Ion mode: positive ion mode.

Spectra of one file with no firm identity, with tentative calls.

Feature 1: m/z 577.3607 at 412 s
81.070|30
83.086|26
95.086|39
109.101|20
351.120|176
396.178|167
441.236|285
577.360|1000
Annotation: Candidate ion formulas, none certain: C28H54N2O8P+ 0.42; C33H50N2NaO5+ 0.14. By mass alone: 109.101 C8H13+, 95.086 C7H11+, 83.086 C6H11+, 81.070 C6H9+.

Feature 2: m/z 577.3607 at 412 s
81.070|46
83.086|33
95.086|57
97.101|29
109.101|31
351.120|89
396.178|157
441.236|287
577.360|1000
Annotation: Candidate ion formulas, none certain: C28H54N2O8P+ 0.42; C33H50N2NaO5+ 0.14. By mass alone: 109.101 C8H13+, 97.101 C7H13+, 95.086 C7H11+, 83.086 C6H11+, 81.070 C6H9+.

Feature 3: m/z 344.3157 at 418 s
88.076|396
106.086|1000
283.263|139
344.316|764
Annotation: Likely N,N-bis(2-hydroxyethyl)hexadecanamide, CCCCCCCCCCCCCCCC(=O)N(CCO)CCO or a close isomer (C20H41NO3, [M+H]+). Likely class: Fatty Acyls.
Chance of each structure for C20H41NO3 [M+H]+: N,N-bis(2-hydroxyethyl)hexadecanamide, CCCCCCCCCCCCCCCC(=O)N(CCO)CCO 78%; not listed 22%
Peak assignments: m/z 344.316 C20H42NO3+ precursor; m/z 283.263 C18H35O2+ (loss of C2H7NO); m/z 106.086 C4H12NO2+; m/z 88.076 C4H10NO+

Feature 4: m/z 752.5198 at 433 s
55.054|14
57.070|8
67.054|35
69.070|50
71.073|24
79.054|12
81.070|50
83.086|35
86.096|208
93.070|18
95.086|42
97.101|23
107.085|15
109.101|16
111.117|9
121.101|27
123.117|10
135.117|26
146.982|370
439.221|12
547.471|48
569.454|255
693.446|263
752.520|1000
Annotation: Tentatively the lipid PC 32:2 (C40H76NO8P, [M+Na]+).
Peak assignments: m/z 752.520 C40H76NNaO8P+ precursor; m/z 693.446 C37H67NaO8P+ (loss of C3H9N); m/z 146.982 C2H5NaO4P+; m/z 135.117 C10H15+; m/z 121.101 C9H13+; m/z 109.101 C8H13+; m/z 97.101 C7H13+; m/z 95.086 C7H11+; m/z 93.070 C7H9+; m/z 86.096 C5H12N+; m/z 83.086 C6H11+; m/z 81.070 C6H9+; m/z 69.070 C5H9+; m/z 67.054 C5H7+

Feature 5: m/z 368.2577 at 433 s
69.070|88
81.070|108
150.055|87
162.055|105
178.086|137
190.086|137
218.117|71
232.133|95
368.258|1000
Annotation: Ion C24H34NO2+, likely [M+H]+ of C24H33NO2; structure open.
Peak assignments: m/z 368.258 C24H34NO2+ precursor; m/z 232.133 C14H18NO2+; m/z 218.117 C13H16NO2+; m/z 190.086 C11H12NO2+; m/z 178.086 C10H12NO2+; m/z 162.055 C9H8NO2+; m/z 150.055 C8H8NO2+; m/z 81.070 C6H9+; m/z 69.070 C5H9+

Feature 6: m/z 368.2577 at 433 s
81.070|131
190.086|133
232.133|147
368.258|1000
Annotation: Ion formula probably C24H34NO2+.
Chance of each structure for C24H33NO2 [M+H]+: CC(C)=CCCC(C)=CCN1C(=O)C2(CC(C)CC(C)O2)c2ccccc21 22%; not listed 78%
Peak assignments: m/z 368.258 C24H34NO2+ precursor; m/z 232.133 C14H18NO2+; m/z 190.086 C11H12NO2+; m/z 81.070 C6H9+

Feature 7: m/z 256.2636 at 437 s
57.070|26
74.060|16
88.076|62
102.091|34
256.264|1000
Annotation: Tentatively Palmitamide, CCCCCCCCCCCCCCCC(N)=O or a related isomer (C16H33NO, [M+H]+).
Chance of each structure for C16H33NO [M+H]+: Palmitamide, CCCCCCCCCCCCCCCC(N)=O 58%; 4-Dodecylmorpholine, CCCCCCCCCCCCN1CCOCC1 3%; not listed 39%
Peak assignments: m/z 256.264 C16H34NO+ precursor; m/z 102.091 C5H12NO+; m/z 88.076 C4H10NO+; m/z 74.060 C3H8NO+; m/z 57.070 C4H9+

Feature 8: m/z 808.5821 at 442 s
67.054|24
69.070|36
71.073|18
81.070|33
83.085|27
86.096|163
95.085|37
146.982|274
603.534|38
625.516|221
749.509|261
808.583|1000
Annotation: Ion C44H84NNaO8P+, likely [M+Na]+ of C44H84NO8P; structure open. Likely class: Glycerophospholipids.
Peak assignments: m/z 808.583 C44H84NNaO8P+ precursor; m/z 749.509 C41H75NaO8P+ (loss of C3H9N); m/z 146.982 C2H5NaO4P+; m/z 95.085 C7H11+; m/z 86.096 C5H12N+; m/z 83.085 C6H11+; m/z 81.070 C6H9+; m/z 69.070 C5H9+; m/z 67.054 C5H7+
